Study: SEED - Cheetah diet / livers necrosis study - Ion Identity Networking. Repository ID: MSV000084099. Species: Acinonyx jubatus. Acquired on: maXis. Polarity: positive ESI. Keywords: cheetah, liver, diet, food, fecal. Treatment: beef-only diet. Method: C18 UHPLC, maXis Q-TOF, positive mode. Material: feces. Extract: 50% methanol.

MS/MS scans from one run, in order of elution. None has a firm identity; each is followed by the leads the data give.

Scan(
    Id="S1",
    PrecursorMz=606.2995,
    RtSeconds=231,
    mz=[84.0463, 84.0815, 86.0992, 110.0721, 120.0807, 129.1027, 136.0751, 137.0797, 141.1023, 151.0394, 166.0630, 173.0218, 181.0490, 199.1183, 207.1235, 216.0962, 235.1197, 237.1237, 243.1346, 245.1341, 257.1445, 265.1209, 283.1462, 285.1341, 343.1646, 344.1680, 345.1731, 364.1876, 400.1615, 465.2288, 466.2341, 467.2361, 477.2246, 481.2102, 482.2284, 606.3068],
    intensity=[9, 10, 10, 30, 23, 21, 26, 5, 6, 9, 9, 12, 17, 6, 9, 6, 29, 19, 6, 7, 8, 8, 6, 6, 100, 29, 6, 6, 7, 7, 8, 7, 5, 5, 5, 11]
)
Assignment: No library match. Formula: undetermined. Small ions: 141.1023 C7H13N2O+, 129.1027 C6H13N2O+, 120.0807 C8H10N+. Commonly read as 120.0807 (phenylalanine immonium), though other structures fit.

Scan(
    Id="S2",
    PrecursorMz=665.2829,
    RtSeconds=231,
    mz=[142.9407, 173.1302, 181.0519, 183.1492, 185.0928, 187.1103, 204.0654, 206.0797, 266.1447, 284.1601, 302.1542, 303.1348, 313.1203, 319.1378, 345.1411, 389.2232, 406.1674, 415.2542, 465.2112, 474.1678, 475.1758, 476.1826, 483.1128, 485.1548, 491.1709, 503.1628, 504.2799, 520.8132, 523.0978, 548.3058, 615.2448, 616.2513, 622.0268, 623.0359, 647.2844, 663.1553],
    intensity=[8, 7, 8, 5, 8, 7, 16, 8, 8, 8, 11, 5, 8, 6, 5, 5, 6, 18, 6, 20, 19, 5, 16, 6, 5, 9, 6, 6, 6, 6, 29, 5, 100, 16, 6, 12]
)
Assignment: Ion formula probably C34H41N4O10+. This scan alone may not settle the call.

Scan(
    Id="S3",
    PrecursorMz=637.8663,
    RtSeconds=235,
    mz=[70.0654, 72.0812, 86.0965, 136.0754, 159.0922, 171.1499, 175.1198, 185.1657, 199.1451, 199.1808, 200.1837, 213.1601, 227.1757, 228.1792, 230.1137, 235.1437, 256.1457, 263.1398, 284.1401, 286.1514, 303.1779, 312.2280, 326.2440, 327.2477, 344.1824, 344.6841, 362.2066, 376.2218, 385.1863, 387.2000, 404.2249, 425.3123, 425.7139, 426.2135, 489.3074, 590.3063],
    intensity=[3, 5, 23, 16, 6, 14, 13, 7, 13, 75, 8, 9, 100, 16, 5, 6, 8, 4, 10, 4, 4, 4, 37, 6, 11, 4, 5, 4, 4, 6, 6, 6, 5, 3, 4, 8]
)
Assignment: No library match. Formula: undetermined. Small ions: 171.1499 C9H19N2O+, 159.0922 C10H11N2+, 86.0965 C5H12N+. Commonly read as 86.0965 (leucine or isoleucine immonium), though other structures fit.

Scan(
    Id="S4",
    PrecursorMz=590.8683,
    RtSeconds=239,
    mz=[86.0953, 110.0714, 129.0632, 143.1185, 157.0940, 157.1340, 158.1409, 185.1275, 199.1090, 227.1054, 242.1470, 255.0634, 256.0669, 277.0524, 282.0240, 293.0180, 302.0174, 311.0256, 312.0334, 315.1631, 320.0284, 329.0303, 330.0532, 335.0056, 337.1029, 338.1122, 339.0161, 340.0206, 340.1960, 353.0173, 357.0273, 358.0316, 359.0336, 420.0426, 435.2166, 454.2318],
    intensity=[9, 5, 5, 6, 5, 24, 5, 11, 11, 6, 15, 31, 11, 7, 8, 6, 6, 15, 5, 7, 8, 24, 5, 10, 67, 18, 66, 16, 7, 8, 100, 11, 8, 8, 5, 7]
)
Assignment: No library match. Formula: undetermined. Small ions: 157.1340 C8H17N2O+, 143.1185 C7H15N2O+.

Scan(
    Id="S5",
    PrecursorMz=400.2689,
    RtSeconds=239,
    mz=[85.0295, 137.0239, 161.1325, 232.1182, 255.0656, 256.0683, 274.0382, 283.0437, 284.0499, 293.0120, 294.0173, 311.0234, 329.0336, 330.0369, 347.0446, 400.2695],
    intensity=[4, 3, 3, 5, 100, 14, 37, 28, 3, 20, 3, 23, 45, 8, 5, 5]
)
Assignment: Ion formula probably C21H38NO6+. This scan alone may not settle the call. Some main peaks are unassigned, so the spectrum may be mixed.

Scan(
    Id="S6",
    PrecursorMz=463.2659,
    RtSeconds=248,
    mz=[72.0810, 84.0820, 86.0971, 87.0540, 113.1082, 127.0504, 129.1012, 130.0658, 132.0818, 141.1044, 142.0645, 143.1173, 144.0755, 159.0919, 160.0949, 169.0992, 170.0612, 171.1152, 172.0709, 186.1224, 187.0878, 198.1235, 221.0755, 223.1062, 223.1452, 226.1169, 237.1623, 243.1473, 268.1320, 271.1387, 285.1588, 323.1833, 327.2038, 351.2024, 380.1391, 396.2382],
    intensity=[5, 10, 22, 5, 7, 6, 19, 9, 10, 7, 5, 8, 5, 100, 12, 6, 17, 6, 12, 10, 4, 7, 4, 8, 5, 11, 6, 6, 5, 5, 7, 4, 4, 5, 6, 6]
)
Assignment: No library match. Formula: undetermined. Small ions: 159.0919 C10H11N2+, 130.0658 C9H8N+, 86.0971 C5H12N+. Commonly read as 159.0919 (tryptophan immonium), 86.0971 (leucine or isoleucine immonium), though other structures fit.

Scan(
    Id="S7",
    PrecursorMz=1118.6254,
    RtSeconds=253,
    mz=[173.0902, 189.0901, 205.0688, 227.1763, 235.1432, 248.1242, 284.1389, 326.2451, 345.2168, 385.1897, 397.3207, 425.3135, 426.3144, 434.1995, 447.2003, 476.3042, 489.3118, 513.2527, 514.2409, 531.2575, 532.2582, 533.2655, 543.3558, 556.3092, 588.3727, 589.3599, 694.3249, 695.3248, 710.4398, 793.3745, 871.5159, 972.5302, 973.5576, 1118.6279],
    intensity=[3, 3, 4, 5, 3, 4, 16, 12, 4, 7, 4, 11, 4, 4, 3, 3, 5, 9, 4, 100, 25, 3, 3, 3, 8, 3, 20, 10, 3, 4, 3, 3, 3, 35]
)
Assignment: Fragment formulas: 326.2451 C17H32N3O3+, 284.1389 C16H18N3O2+, 227.1763 C12H23N2O2+. Ion formula probably C56H84N11O13+. Some main peaks are unassigned, so the spectrum may be mixed.

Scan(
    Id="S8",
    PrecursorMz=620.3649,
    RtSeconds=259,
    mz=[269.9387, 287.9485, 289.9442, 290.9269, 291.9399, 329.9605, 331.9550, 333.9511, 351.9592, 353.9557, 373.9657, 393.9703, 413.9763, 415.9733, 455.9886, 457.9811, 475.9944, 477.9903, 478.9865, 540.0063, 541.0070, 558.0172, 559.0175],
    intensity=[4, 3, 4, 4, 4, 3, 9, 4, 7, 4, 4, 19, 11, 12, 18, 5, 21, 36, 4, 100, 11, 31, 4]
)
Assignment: The ion is C31H50N5O8+. This scan alone may not settle the call. Some main peaks are unassigned, so the spectrum may be mixed.

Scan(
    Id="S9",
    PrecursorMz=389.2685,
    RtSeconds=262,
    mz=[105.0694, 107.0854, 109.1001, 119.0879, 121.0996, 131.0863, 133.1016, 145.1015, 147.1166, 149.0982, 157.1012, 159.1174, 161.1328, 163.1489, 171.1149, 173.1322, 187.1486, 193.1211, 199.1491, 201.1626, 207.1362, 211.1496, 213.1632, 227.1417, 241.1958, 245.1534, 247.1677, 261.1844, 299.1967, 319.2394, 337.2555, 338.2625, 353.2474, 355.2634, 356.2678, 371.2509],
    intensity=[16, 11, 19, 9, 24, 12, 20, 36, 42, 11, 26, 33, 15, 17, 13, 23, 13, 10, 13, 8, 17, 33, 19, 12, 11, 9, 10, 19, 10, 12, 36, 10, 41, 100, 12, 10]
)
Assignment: Fragments: 353.2474 C24H33O2+, 173.1322 C13H17+, 159.1174 C12H15+, 157.1012 C12H13+, 147.1166 C11H15+, 145.1015 C11H13+. The ion is C24H37O4+. Confidence 1.00.

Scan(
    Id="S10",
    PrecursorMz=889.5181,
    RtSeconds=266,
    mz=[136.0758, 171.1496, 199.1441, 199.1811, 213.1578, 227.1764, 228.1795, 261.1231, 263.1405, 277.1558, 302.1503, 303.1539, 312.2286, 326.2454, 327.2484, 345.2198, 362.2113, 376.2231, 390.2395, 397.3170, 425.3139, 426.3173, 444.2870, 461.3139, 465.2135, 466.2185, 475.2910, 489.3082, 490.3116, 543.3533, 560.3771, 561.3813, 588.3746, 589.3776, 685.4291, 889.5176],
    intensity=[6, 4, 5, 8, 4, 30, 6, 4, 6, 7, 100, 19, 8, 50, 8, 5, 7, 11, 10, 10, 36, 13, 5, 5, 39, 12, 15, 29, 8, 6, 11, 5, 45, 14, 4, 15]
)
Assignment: Fragment formulas: 302.1503 C16H20N3O3+, 227.1764 C12H23N2O2+. [M+H]+ of C47H68N8O9; a weak lead is CC(C)CC(N)C(=O)NC(CC(C)C)C(=O)NC(C(=O)NC(C(=O)NC(Cc1ccc(O)cc1)C(=O)N1CCCC1C(=O)NC(Cc1c[nH]c2ccccc12)C(=O)O)C(C)C)C(C)C or something close to it. Likely class: Polypeptides. Confidence 0.67.
Ranked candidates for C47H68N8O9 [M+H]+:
  CC(C)CC(N)C(=O)NC(CC(C)C)C(=O)NC(C(=O)NC(C(=O)NC(Cc1ccc(O)cc1)C(=O)N1CCCC1C(=O)NC(Cc1c[nH]c2ccccc12)C(=O)O)C(C)C)C(C)C (67%)
  other (33%)

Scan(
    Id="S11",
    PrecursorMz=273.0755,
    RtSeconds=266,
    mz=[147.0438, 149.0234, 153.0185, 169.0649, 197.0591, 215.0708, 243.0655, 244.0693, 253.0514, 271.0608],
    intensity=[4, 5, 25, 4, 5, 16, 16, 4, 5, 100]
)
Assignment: Fragments: 243.0655 C14H11O4+, 215.0708 C13H11O3+, 153.0185 C7H5O4+. C15H13O5+; most likely C15H12O5 as [M+H]+. No structure assigned.

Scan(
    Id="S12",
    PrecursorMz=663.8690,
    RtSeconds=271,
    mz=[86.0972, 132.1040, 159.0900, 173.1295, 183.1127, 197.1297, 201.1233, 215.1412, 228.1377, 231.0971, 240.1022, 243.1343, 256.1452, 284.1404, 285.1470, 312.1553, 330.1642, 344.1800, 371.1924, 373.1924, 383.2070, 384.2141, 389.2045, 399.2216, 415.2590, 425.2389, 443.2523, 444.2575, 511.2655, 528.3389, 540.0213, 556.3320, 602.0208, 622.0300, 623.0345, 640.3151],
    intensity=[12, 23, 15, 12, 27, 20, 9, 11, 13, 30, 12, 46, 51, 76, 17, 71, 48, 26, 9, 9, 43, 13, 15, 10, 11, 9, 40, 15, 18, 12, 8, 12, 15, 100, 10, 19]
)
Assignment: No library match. Formula: undetermined.

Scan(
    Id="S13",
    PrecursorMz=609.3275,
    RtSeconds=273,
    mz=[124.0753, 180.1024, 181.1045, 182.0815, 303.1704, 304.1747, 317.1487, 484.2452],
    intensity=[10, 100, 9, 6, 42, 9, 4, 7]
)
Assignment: Peaks explained: 484.2452 C26H34N3O6+, 303.1704 C17H23N2O3+, 180.1024 C10H14NO2+, 124.0753 C7H10NO+. C33H45N4O7+; most likely C33H44N4O7 as [M+H]+. No structure assigned. Likely class: Tetrapyrroles and derivatives. Confidence 0.87.
Ranked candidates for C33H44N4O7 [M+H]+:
  CCC1=C(C)C(Cc2[nH]c(Cc3[nH]c(CC4NC(=O)C(C)=C4CCO)c(C)c3CCC(=O)O)c(CCC(=O)O)c2C)NC1=O (30%)
  CC=C1C(=O)NC(Cc2[nH]c(Cc3[nH]c(=CC4NC(=O)C(C)C4CC)c(=CO)c3CCC(=O)O)c(CCC(=O)O)c2C)C1C (4%)
  CCC1C(=O)NC(Cc2[nH]c(Cc3[nH]c(C=C4NC(=O)C(C)C4CC)c(C)c3CCC(=O)O)c(CCC(=O)O)c2C)C1=CO (4%)
  other (62%)

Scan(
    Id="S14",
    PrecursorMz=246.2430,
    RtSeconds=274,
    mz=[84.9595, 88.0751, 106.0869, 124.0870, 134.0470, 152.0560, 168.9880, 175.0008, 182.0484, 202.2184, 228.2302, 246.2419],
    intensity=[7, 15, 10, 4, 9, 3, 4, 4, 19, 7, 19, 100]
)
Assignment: The ion is C14H32NO2+. This scan alone may not settle the call.

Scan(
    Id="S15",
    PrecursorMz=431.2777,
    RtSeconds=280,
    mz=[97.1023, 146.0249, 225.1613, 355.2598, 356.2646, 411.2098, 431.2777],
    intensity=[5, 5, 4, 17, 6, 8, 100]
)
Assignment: Ion formula probably C24H40NaO5+.

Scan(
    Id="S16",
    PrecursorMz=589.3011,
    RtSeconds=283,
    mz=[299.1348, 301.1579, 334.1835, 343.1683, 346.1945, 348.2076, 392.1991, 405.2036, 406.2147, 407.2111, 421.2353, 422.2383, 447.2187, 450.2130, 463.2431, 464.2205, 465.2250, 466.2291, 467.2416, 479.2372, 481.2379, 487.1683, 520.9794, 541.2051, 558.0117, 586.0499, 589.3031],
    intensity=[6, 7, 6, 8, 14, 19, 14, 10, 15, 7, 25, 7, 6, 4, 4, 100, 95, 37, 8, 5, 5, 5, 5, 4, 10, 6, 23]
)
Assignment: Assigned ions: 421.2353 C22H33N2O6+, 405.2036 C21H29N2O6+, 348.2076 C22H26N3O+. C33H41N4O6+; most likely C33H40N4O6 as [M+H]+. No structure assigned. Likely class: Tetrapyrroles and derivatives. Confidence 0.85.
Ranked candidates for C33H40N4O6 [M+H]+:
  CC=C1C(=CC2=NC(=Cc3[nH]c(CC4NC(=O)C(CC)=C4C)c(C)c3CCC(=O)O)C(CCC(=O)O)=C2C)NC(=O)C1C (in silico) (13%)
  other (87%)
